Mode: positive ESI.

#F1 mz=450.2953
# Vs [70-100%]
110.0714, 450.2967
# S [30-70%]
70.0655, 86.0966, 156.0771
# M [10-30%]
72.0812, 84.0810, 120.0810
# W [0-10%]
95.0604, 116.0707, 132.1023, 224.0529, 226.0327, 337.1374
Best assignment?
Tentative composition C24H40N3O5+. Likely class: Carboxylic acids and derivatives. This scan alone may not settle the call. Retention time: 3.2 min.
Assigned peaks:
- 70.0655 = C4H8N+
- 72.0812 = C4H10N+
- 84.0810 = C5H10N+
- 86.0966 = C5H12N+
- 95.0604 = C5H7N2+
- 110.0714 = C5H8N3+
- 116.0707 = C5H10NO2+
- 132.1023 = C6H14NO2+
- 156.0771 = C6H10N3O2+
- 450.2967 = C24H40N3O5+ (precursor)

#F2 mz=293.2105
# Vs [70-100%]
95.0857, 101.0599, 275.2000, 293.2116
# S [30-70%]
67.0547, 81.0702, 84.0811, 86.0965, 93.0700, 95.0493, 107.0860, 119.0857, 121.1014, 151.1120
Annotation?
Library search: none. No confident formula. Losses from the precursor: H2O to 275.2000. Low-mass fragments fit 151.1120 C10H15O+, 121.1014 C9H13+, 119.0857 C9H11+, 107.0860 C8H11+, 101.0599 C5H9O2+, 95.0857 C7H11+, 95.0493 C6H7O+, 93.0700 C7H9+, 86.0965 C5H12N+, 84.0811 C5H10N+, 81.0702 C6H9+, 67.0547 C5H7+. Often a marker: 86.0965 (leucine or isoleucine immonium), 84.0811 (lysine or pipecolate immonium); isomers are possible. Retention time: 3.2 min.

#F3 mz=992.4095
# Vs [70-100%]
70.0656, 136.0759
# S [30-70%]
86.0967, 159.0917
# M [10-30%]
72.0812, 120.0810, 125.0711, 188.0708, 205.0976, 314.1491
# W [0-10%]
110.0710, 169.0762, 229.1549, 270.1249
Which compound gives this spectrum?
[M+H]+ of C50H57N9O13; probably Legumenin, CC(C)C1NC(=O)C2NC(=O)C(Cc3ccc(O)cc3)NC(=O)C3CCCN3C(=O)C3CC(Oc4ccc(cc4)CC(NC1=O)C(=O)NC(C(C)O)C(=O)NC(C(=O)O)Cc1cn2c2ccccc12)C(=O)N3 or a near isomer. This scan alone may not settle the call. Retention time: 3.2 min.
Possible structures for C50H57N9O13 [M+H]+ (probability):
- 0.29 Legumenin, CC(C)C1NC(=O)C2NC(=O)C(Cc3ccc(O)cc3)NC(=O)C3CCCN3C(=O)C3CC(Oc4ccc(cc4)CC(NC1=O)C(=O)NC(C(C)O)C(=O)NC(C(=O)O)Cc1cn2c2ccccc12)C(=O)N3
- 0.71 other
Assigned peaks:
- 70.0656 = C4H8N+
- 72.0812 = C4H10N+
- 86.0967 = C5H12N+
- 110.0710 = C5H8N3+
- 125.0711 = C6H9N2O+
- 136.0759 = C8H10NO+
- 159.0917 = C10H11N2+
- 169.0762 = C11H9N2+
- 188.0708 = C11H10NO2+
- 205.0976 = C11H13N2O2+
- 229.1549 = C11H21N2O3+
- 270.1249 = C15H16N3O2+

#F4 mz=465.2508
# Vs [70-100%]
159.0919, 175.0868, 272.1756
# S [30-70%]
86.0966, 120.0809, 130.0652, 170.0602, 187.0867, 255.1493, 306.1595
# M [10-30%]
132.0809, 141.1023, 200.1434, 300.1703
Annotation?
C26H33N4O4+; most likely C26H32N4O4 as [M+H]+. No structure assigned. Retention time: 3.2 min.
Possible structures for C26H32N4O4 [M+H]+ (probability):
- 0.23 CCC(C)C(NC(=O)C(N)Cc1c[nH]c2ccccc12)C(=O)NC(Cc1ccccc1)C(=O)O
- 0.04 CCC(C)C(NC(=O)C(Cc1c[nH]c2ccccc12)NC(=O)C(N)Cc1ccccc1)C(=O)O
- 0.73 other
Assigned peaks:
- 86.0966 = C5H12N+
- 130.0652 = C9H8N+
- 132.0809 = C9H10N+
- 141.1023 = C7H13N2O+
- 159.0919 = C10H11N2+
- 170.0602 = C11H8NO+
- 175.0868 = C10H11N2O+
- 187.0867 = C11H11N2O+
- 200.1434 = C14H18N+
- 255.1493 = C16H19N2O+
- 272.1756 = C16H22N3O+ (loss of C10H11NO3)
- 300.1703 = C17H22N3O2+ (loss of C9H11NO2)
- 306.1595 = C19H20N3O+ (loss of C7H13NO3)

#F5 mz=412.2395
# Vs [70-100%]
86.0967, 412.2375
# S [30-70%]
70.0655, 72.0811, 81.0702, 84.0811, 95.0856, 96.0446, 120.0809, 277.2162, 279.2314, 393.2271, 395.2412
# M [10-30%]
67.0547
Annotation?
Tentative composition C18H38NO7S+. Retention time: 3.2 min.
Assigned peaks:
- 67.0547 = C5H7+
- 81.0702 = C6H9+
- 95.0856 = C7H11+
- 412.2375 = C18H38NO7S+ (precursor)

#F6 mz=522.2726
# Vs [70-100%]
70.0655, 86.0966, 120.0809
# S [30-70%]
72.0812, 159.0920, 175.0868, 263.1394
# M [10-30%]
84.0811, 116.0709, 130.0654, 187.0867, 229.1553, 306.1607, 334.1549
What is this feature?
C28H36N5O5+; most likely C28H35N5O5 as [M+H]+. No structure assigned. Retention time: 3.2 min.
Assigned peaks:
- 70.0655 = C4H8N+
- 72.0812 = C4H10N+
- 84.0811 = C5H10N+
- 86.0966 = C5H12N+
- 116.0709 = C5H10NO2+
- 130.0654 = C9H8N+
- 159.0920 = C10H11N2+
- 175.0868 = C10H11N2O+
- 187.0867 = C11H11N2O+
- 229.1553 = C11H21N2O3+
- 263.1394 = C14H19N2O3+
- 306.1607 = C19H20N3O+
- 334.1549 = C20H20N3O2+ (loss of C8H16N2O3)

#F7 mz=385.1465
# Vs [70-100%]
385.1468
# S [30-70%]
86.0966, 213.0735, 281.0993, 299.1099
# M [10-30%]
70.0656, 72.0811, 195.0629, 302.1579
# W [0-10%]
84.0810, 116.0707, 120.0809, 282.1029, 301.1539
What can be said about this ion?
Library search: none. No confident formula. Low-mass fragments fit 116.0707 C5H10NO2+, 86.0966 C5H12N+, 84.0810 C5H10N+, 72.0811 C4H10N+, 70.0656 C4H8N+. Often a marker: 86.0966 (leucine or isoleucine immonium), 84.0810 (lysine or pipecolate immonium), 70.0656 (proline immonium); isomers are possible. Retention time: 3.2 min.

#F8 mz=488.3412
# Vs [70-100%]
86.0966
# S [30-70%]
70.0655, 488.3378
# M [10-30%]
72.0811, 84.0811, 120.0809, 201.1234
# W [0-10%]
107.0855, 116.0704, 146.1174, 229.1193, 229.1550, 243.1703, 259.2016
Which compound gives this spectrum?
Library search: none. No confident formula. Low-mass fragments fit 116.0704 C5H10NO2+, 107.0855 C8H11+, 86.0966 C5H12N+, 84.0811 C5H10N+, 72.0811 C4H10N+, 70.0655 C4H8N+. Often a marker: 86.0966 (leucine or isoleucine immonium), 70.0655 (proline immonium); isomers are possible. Retention time: 3.2 min.

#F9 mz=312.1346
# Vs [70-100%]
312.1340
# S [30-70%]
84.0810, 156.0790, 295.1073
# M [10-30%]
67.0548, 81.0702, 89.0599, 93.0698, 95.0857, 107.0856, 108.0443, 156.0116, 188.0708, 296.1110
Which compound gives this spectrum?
C17H18N3O3+; most likely C17H17N3O3 as [M+H]+. No structure assigned. This scan alone may not settle the call. Retention time: 3.2 min.
Assigned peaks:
- 67.0548 = C5H7+
- 81.0702 = C6H9+
- 84.0810 = C5H10N+
- 93.0698 = C7H9+
- 95.0857 = C7H11+
- 107.0856 = C8H11+
- 108.0443 = C6H6NO+
- 188.0708 = C11H10NO2+ (loss of C6H8N2O)
- 295.1073 = C17H15N2O3+ (loss of NH3)
- 312.1340 = C17H18N3O3+ (precursor)

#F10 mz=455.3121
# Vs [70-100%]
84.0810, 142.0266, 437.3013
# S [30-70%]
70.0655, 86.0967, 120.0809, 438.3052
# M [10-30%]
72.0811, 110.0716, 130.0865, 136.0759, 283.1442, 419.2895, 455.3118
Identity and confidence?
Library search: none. No confident formula. Losses from the precursor: H2O to 437.3013, 2 H2O to 419.2895. Low-mass fragments fit 136.0759 C8H10NO+, 130.0865 C6H12NO2+, 86.0967 C5H12N+, 84.0810 C5H10N+, 72.0811 C4H10N+, 70.0655 C4H8N+. Often a marker: 136.0759 (tyrosine immonium), 86.0967 (leucine or isoleucine immonium), 84.0810 (lysine or pipecolate immonium); isomers are possible. Retention time: 3.2 min.

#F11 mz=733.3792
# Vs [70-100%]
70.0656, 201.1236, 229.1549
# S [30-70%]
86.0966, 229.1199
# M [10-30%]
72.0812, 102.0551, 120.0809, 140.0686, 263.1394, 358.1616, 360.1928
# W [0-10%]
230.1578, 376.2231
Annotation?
Tentative composition C35H53N6O11+. This scan alone may not settle the call. Retention time: 3.2 min.
Assigned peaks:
- 70.0656 = C4H8N+
- 72.0812 = C4H10N+
- 86.0966 = C5H12N+
- 102.0551 = C4H8NO2+
- 140.0686 = C5H8N4O+•
- 201.1236 = C9H17N2O3+
- 229.1199 = C11H13N6+
- 229.1549 = C11H21N2O3+
- 263.1394 = C14H19N2O3+
- 358.1616 = C15H24N3O7+
- 360.1928 = C19H26N3O4+
- 376.2231 = C20H30N3O4+

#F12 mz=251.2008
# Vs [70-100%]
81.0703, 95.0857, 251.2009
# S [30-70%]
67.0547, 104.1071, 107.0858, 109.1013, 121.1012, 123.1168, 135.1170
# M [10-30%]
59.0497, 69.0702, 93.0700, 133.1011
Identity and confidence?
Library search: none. No confident formula. Low-mass fragments fit 135.1170 C10H15+, 133.1011 C10H13+, 123.1168 C9H15+, 121.1012 C9H13+, 109.1013 C8H13+, 107.0858 C8H11+, 95.0857 C7H11+, 93.0700 C7H9+, 81.0703 C6H9+, 69.0702 C5H9+, 67.0547 C5H7+, 59.0497 C3H7O+. Retention time: 3.2 min.

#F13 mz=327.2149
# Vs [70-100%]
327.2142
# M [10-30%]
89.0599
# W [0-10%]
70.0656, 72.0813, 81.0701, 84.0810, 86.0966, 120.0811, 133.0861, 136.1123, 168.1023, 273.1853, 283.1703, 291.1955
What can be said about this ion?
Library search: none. No confident formula. Low-mass fragments fit 136.1123 C9H14N+, 133.0861 C6H13O3+, 89.0599 C4H9O2+, 86.0966 C5H12N+, 84.0810 C5H10N+, 81.0701 C6H9+, 72.0813 C4H10N+, 70.0656 C4H8N+. Often a marker: 133.0861 (polyethylene glycol unit), 89.0599 (polyethylene glycol unit), 86.0966 (leucine or isoleucine immonium); isomers are possible. Retention time: 3.2 min.

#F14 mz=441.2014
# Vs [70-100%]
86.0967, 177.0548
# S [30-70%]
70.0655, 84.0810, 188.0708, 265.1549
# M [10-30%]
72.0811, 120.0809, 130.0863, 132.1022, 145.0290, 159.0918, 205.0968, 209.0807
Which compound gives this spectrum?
[M+H]+ of C24H28N2O6; a weak lead is Diferuloyl putrescine, COc1cc(C=CC(=O)NCCCCNC(=O)C=Cc2ccc(O)c(OC)c2)ccc1O or something close to it. Retention time: 3.2 min.
Possible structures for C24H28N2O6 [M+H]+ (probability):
- 0.21 Diferuloyl putrescine, COc1cc(C=CC(=O)NCCCCNC(=O)C=Cc2ccc(O)c(OC)c2)ccc1O
- 0.79 other
Assigned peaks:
- 70.0655 = C4H8N+
- 72.0811 = C4H10N+
- 84.0810 = C5H10N+
- 86.0967 = C5H12N+
- 130.0863 = C6H12NO2+
- 132.1022 = C6H14NO2+
- 145.0290 = C9H5O2+
- 159.0918 = C10H11N2+
- 177.0548 = C10H9O3+
- 188.0708 = C11H10NO2+
- 205.0968 = C11H13N2O2+
- 209.0807 = C11H13O4+
- 265.1549 = C14H21N2O3+ (loss of C10H8O3)

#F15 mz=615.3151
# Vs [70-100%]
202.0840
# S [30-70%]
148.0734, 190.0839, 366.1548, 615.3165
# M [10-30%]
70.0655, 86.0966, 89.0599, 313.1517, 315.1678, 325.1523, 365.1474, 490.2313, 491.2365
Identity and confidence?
[M+Na]+ of C33H44N4O6; best candidate, uncertain: Urobilinogen, CCC1=C(C)C(Cc2[nH]c(Cc3[nH]c(CC4NC(=O)C(C)=C4CC)c(C)c3CCC(=O)O)c(CCC(=O)O)c2C)NC1=O. Likely class: Tetrapyrroles and derivatives. Retention time: 3.2 min.
Possible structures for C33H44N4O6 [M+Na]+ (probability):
- 0.63 Urobilinogen, CCC1=C(C)C(Cc2[nH]c(Cc3[nH]c(CC4NC(=O)C(C)=C4CC)c(C)c3CCC(=O)O)c(CCC(=O)O)c2C)NC1=O
- 0.04 CCC1=C(C)C(Cc2[nH]c(Cc3[nH]c(CC4NC(=O)C(CC)=C4C)c(C)c3CCC(=O)O)c(CCC(=O)O)c2C)NC1=O
- 0.33 other
Assigned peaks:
- 70.0655 = C4H8N+
- 86.0966 = C5H12N+
- 148.0734 = C7H11NNaO+
- 190.0839 = C9H13NNaO2+
- 202.0840 = C10H13NNaO2+
- 490.2313 = C26H33N3NaO5+ (loss of C7H11NO)
- 615.3165 = C33H44N4NaO6+ (precursor)

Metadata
Sample origin: Mus musculus
MS platform: Q Exactive
Method: C18 UHPLC, Q Exactive, positive mode
Strain: C57BL/6N
Material: feces
Data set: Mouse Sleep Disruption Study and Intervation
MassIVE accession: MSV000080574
